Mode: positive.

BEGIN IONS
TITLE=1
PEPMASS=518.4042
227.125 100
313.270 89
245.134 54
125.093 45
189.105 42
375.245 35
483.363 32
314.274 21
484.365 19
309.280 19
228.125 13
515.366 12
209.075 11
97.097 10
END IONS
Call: Best ion formula, uncertain: C28H56NO7+. A better scan would help confirm this. Some main peaks are unassigned, so the spectrum may be mixed. Eluted at 9.0 min.

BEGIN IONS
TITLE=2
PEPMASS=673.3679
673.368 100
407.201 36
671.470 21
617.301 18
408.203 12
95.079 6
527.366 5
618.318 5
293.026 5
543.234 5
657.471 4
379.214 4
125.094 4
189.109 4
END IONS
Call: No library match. No formula scored well. Eluted at 9.1 min.

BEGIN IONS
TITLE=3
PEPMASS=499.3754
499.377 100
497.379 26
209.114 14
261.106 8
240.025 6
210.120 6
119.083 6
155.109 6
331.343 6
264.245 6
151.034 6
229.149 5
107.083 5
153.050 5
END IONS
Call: Best ion formula, uncertain: C30H52NaO4+. A better scan would help confirm this. Eluted at 9.3 min.

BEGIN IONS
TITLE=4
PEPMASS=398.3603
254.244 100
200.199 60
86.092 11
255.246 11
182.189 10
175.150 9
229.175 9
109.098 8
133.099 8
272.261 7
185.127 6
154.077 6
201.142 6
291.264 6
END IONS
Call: Best ion formula, uncertain: C24H48NO3+. A better scan would help confirm this. Some main peaks are unassigned, so the spectrum may be mixed. Eluted at 9.4 min.

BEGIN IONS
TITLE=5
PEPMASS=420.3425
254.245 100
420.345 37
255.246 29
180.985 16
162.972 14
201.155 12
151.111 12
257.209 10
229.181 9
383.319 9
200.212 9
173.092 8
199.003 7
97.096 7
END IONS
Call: Best ion formula, uncertain: C24H47NNaO3+. Another ion of the same compound would help confirm this. Eluted at 9.4 min.

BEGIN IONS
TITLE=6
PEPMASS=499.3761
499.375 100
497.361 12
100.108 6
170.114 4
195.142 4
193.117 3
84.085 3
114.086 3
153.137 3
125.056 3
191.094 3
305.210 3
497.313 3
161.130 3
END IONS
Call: Best ion formula, uncertain: C30H52NaO4+. A better scan would help confirm this. Eluted at 9.4 min.

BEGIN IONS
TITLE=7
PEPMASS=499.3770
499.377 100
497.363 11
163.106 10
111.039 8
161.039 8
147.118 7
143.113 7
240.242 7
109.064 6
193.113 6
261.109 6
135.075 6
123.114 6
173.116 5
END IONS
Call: Best ion formula, uncertain: C30H52NaO4+. A better scan would help confirm this. Eluted at 9.5 min.

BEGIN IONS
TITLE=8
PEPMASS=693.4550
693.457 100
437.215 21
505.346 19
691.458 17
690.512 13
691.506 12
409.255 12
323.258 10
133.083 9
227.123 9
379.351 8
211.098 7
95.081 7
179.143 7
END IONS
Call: Composition C37H66NaO10+; not identified further. A better scan would help confirm this. Eluted at 9.6 min.

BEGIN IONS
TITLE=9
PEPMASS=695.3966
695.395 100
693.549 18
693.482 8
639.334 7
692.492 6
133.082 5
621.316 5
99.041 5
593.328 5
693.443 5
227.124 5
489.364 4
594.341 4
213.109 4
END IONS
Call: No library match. No formula scored well. Mass differences fit C4H8 to 639.334. Eluted at 9.6 min.

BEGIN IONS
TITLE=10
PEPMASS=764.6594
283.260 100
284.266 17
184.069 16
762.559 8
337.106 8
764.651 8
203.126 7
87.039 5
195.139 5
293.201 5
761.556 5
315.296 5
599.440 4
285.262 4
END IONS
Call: Best ion formula, uncertain: C43H90NO9+. A better scan would help confirm this. Some main peaks are unassigned, so the spectrum may be mixed. Eluted at 9.7 min.

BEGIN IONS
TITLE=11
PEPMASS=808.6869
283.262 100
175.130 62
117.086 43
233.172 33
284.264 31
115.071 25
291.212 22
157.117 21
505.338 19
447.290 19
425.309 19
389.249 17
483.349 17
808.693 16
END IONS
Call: Best ion formula, uncertain: C45H94NO10+. A better scan would help confirm this. Some main peaks are unassigned, so the spectrum may be mixed. Eluted at 9.9 min.

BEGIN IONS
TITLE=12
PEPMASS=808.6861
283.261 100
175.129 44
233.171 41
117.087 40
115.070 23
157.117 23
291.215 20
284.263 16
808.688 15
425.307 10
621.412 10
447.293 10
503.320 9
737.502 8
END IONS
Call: Best ion formula, uncertain: C45H94NO10+. A better scan would help confirm this. Some main peaks are unassigned, so the spectrum may be mixed. Eluted at 9.9 min.

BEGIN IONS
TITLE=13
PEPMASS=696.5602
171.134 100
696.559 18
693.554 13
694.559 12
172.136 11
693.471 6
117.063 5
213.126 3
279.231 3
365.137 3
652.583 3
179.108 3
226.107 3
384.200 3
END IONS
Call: Best ion formula, uncertain: C37H78NO10+. A better scan would help confirm this. Some main peaks are unassigned, so the spectrum may be mixed. Eluted at 9.9 min.

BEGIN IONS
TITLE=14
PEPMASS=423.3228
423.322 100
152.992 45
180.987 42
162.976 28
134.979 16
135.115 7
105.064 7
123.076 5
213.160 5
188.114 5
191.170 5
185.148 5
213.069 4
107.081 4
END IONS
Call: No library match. No formula scored well. Fragments with one fitting formula: 107.081 C3H11N2O2+. Eluted at 9.9 min.

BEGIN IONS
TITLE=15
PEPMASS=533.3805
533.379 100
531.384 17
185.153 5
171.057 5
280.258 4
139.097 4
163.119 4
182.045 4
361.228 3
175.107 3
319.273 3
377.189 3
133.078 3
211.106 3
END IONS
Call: Best ion formula, uncertain: C30H54NaO6+. Another ion of the same compound would help confirm this. Eluted at 9.9 min.

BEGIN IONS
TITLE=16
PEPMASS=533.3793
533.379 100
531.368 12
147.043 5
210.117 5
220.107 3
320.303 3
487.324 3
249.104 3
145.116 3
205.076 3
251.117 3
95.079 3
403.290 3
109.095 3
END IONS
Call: Best ion formula, uncertain: C30H54NaO6+. Another ion of the same compound would help confirm this. Eluted at 9.9 min.

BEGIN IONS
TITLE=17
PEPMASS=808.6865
283.261 100 C18H35O2+
175.130 22
284.264 20
808.688 14 C45H94NO10+ (precursor)
117.087 14
233.171 13
115.071 13
445.275 10
215.163 10 C12H23O3+
157.118 9
165.087 8
447.294 8
291.215 7 C15H31O5+
563.370 6
END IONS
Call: [M+NH4]+ of C45H90O10; a weak lead is CCCCCCCCCCCCCCCC(=O)OCCOCCOCCOCCOCCOCCOCCOCCOCCCCCCCCCCCCC or something close to it. A better scan would help confirm this. (p = 0.58). Eluted at 9.9 min.
Structure candidates for C45H90O10 [M+NH4]+, most likely first: CCCCCCCCCCCCCCCC(=O)OCCOCCOCCOCCOCCOCCOCCOCCOCCCCCCCCCCCCC: 58% | none of these: 42%

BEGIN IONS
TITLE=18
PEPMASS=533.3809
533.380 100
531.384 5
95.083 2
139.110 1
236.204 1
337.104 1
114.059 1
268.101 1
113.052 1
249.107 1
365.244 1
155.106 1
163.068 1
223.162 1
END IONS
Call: Best ion formula, uncertain: C30H54NaO6+. Another ion of the same compound would help confirm this. Eluted at 10.0 min.

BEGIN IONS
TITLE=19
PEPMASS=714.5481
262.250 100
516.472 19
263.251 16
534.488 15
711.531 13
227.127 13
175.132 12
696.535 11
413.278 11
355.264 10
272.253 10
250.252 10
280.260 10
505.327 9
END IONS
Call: Composition C40H76NO9+; not identified further. Some main peaks are unassigned, so the spectrum may be mixed. Eluted at 10.0 min.

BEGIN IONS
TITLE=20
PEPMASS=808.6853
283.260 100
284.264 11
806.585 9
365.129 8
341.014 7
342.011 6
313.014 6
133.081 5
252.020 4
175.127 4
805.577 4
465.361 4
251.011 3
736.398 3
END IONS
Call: Best ion formula, uncertain: C45H94NO10+. A better scan would help confirm this. Some main peaks are unassigned, so the spectrum may be mixed. Eluted at 10.0 min.

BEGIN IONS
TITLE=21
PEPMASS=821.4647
821.462 100 C42H70NaO14+ (precursor)
365.133 7
819.610 6
309.278 5 C20H37O2+
819.571 5
324.261 4
355.028 4 C14H11O11+
325.274 4 C20H37O3+
817.552 4
366.136 4
323.255 3 C18H36NaO3+
509.398 3 C34H53O3+
293.208 3 C16H30NaO3+
326.273 3
END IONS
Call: Best ion formula, uncertain: C42H70NaO14+. A better scan would help confirm this. (p = 0.76). Eluted at 10.0 min.

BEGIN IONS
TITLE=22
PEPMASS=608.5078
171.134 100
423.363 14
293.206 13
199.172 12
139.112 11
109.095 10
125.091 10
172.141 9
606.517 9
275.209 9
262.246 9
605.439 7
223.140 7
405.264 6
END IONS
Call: Best ion formula, uncertain: C33H70NO8+. Some main peaks are unassigned, so the spectrum may be mixed. Eluted at 10.1 min.

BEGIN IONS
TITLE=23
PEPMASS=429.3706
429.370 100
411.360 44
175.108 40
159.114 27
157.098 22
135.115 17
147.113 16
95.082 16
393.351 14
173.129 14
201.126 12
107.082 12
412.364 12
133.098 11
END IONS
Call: Composition C29H49O2+; not identified further. A better scan would help confirm this. Some main peaks are unassigned, so the spectrum may be mixed. Eluted at 10.1 min.

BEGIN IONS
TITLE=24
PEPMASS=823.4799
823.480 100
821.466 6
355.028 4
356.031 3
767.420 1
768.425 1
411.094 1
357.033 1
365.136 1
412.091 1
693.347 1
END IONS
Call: Best ion formula, uncertain: C42H72NaO14+. A better scan would help confirm this. Eluted at 10.1 min.

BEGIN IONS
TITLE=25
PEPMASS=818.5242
355.028 100 C14H11O11+
411.089 32 C18H19O11+
356.031 15
541.227 12
429.098 7
485.164 7
467.153 7
373.038 6 C14H13O12+
597.288 5
412.096 5
353.011 5 C14H9O11+
727.421 4
337.015 4
309.021 4
END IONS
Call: Best ion formula, uncertain: C42H76NO14+. Another ion of the same compound would help confirm this. (p = 0.81). Eluted at 10.1 min.

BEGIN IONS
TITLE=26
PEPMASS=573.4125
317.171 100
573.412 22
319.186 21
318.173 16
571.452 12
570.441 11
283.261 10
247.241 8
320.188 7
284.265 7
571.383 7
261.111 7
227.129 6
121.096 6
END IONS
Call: Best ion formula, uncertain: C35H57O6+. Some main peaks are unassigned, so the spectrum may be mixed. Eluted at 10.2 min.

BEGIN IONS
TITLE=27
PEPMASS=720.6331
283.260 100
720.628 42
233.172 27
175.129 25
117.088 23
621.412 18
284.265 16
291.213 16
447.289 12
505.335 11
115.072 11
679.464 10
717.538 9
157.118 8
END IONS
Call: Best ion formula, uncertain: C41H86NO8+. A better scan would help confirm this. Some main peaks are unassigned, so the spectrum may be mixed. Eluted at 10.2 min.

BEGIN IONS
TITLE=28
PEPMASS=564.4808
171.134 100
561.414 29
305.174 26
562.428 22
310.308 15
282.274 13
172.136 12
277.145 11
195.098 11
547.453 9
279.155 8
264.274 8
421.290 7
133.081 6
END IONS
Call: Best ion formula, uncertain: C31H66NO7+. Some main peaks are unassigned, so the spectrum may be mixed. Eluted at 10.2 min.

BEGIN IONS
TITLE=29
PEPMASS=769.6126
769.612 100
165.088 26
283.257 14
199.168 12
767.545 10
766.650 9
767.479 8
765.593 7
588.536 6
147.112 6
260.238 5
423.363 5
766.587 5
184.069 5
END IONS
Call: Best ion formula, uncertain: C43H86NaO9+. Another ion of the same compound would help confirm this. Eluted at 10.3 min.

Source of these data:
Sample origin: Homo sapiens
MS platform: maXis
Study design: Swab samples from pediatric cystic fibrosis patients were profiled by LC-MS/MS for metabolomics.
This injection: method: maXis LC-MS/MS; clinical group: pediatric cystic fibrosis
Data set: Pediatric CF samples
